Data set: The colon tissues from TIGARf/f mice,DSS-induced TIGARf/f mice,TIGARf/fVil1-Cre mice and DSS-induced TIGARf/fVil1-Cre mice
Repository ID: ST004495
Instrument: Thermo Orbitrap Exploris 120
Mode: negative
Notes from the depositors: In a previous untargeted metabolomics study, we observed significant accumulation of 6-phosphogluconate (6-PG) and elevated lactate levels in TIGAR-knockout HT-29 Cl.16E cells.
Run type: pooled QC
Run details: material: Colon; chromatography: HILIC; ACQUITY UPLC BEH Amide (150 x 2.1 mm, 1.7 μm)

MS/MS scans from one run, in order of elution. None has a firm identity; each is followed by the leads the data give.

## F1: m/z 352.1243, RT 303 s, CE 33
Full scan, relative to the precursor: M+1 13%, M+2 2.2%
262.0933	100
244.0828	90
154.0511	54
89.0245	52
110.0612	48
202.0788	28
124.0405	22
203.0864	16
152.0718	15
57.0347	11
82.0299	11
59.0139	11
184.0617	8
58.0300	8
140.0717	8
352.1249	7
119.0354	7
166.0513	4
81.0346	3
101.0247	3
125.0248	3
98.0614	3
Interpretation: Tentative formulas, best first: C13H22NO10-, score 0.86. The first would be C13H23NO10 as [M-H]-. Under C13H22NO10-: peaks explained: 262.0933 C10H16NO7-, 244.0828 C10H14NO6-, 184.0617 C8H10NO4-, 154.0511 C7H8NO3-, 152.0718 C8H10NO2-, 140.0717 C7H10NO2-, 124.0405 C6H6NO2-, 119.0354 C4H7O4-, 110.0612 C6H8NO-, 89.0245 C3H5O3-, 82.0299 C4H4NO-, 59.0139 C2H3O2-, 58.0300 C2H4NO-, 57.0347 C3H5O-.

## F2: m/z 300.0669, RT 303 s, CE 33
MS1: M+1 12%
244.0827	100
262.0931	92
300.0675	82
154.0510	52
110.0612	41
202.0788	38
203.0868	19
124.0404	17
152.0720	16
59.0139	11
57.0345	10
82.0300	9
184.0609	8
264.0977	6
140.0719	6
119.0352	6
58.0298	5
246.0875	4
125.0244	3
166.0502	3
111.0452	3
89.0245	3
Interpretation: Fragments with one fitting formula: 154.0510 C7H8NO3-, 152.0720 C8H10NO2-, 140.0719 C7H10NO2-, 124.0404 C6H6NO2-, 119.0352 C4H7O4-, 110.0612 C6H8NO-, 82.0300 C4H4NO-, 59.0139 C2H3O2-, 57.0345 C3H5O-.

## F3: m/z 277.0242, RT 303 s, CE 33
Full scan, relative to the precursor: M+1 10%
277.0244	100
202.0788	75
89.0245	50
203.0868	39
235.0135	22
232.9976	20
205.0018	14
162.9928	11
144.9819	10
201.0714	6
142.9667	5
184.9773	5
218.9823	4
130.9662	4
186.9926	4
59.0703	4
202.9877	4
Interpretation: Mass differences fit C2H2O to 235.0135, C5H8O4 to 144.9819. Fragments with one fitting formula: 89.0245 C3H5O3-.
